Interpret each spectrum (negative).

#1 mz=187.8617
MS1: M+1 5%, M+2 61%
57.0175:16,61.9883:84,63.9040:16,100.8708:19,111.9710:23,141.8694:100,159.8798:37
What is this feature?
Likely inorganic or metal-containing ion. A better scan would help confirm this. Confidence 0.78. RT 1773 s. Energy setting: 53.

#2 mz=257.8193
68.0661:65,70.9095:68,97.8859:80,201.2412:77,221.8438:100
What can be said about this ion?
Likely inorganic or metal-containing ion. Confidence 0.65. RT 1780 s. Energy setting: 53.

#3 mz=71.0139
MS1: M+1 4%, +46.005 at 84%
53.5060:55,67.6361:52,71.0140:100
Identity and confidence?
Best ion formula, uncertain: C3H3O2-. Another ion of the same compound would help confirm this. Much of the strong signal is not assigned to this ion. RT 1750 s. Energy setting: 53.

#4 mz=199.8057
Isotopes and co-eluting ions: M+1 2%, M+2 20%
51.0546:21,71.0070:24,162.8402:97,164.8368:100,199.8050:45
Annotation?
Likely inorganic or metal-containing ion. A better scan would help confirm this. Confidence 0.78. RT 1753 s. Energy setting: 53.

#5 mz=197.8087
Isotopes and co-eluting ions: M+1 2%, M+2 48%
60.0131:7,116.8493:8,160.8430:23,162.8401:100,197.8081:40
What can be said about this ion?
Likely inorganic or metal-containing ion. Confidence 0.80. RT 1766 s. Energy setting: 53.

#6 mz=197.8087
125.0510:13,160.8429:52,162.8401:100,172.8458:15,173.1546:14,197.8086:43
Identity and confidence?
Likely inorganic or metal-containing ion. Confidence 0.65. RT 1743 s. Energy setting: 53.

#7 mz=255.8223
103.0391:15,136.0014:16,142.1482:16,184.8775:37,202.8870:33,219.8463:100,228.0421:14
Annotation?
Likely inorganic or metal-containing ion. Confidence 0.80. RT 1756 s. Energy setting: 53.

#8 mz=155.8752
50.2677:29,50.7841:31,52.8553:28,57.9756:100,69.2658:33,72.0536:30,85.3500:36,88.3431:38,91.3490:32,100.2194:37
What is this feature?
Likely inorganic or metal-containing ion. A better scan would help confirm this. Confidence 0.78. RT 1764 s. Energy setting: 53.

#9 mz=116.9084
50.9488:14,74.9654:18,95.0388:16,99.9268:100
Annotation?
Likely inorganic or metal-containing ion. Confidence 0.65. The spectrum may be mixed. RT 1763 s. Energy setting: 53.

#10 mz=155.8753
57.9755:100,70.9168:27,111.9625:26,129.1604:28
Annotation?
Likely inorganic or metal-containing ion. Confidence 0.65. RT 1740 s. Energy setting: 53.

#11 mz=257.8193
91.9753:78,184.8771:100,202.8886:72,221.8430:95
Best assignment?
Likely inorganic or metal-containing ion. A better scan would help confirm this. Confidence 0.78. RT 1756 s. Energy setting: 53.

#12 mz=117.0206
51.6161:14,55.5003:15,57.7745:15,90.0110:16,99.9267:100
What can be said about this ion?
Likely inorganic or metal-containing ion. Confidence 0.80. The spectrum may be mixed. RT 1757 s. Energy setting: 53.

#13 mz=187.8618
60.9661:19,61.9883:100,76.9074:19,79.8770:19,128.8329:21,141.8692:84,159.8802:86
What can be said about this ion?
Likely inorganic or metal-containing ion. Confidence 0.80. RT 1750 s. Energy setting: 53.

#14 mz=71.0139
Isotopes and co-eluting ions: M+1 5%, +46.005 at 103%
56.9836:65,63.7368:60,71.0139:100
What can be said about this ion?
Best ion formula, uncertain: C3H3O2-. Another ion of the same compound would help confirm this. RT 1774 s. Energy setting: 53.

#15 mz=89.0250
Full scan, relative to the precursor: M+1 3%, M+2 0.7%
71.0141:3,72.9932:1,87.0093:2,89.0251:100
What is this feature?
Likely formula C3H6O3 ([M-H]-, ion C3H5O3-). Confidence 0.84. RT 1749 s. Energy setting: 53.
Structure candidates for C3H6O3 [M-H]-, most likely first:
- Lactic acid, CC(O)C(=O)O 0.17
- 1,1-dihydroxypropan-2-one, CC(=O)C(O)O 0.08
- Dihydroxyacetone, O=C(CO)CO 0.06
- prop-2-ene-1,1,2-triol, C=C(O)C(O)O 0.05
- 3,3-dihydroxypropanal, O=CCC(O)O 0.04
- none of these 0.60
Peak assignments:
- m/z 71.0141 C3H3O2- loss of H2O
- m/z 72.9932 C2HO3- loss of CH4
- m/z 89.0251 C3H5O3- (precursor)

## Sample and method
Sample origin: Rattus norvegicus
Instrument: Thermo Q Exactive Orbitrap
Sample metadata: treatment: fluoxetine; time: 3 weeks treatment; health: control (group housed); dose: 15 mg/kg/day; material: serum; chromatography: HILIC; SeQuant ZIC-HILIC (150 x 2.1mm,5um)
Title: Potential serum metabolite markers and predictive features of depressive-like behavior and effective fluoxetine treatment in chronically socially isolated rats
Repository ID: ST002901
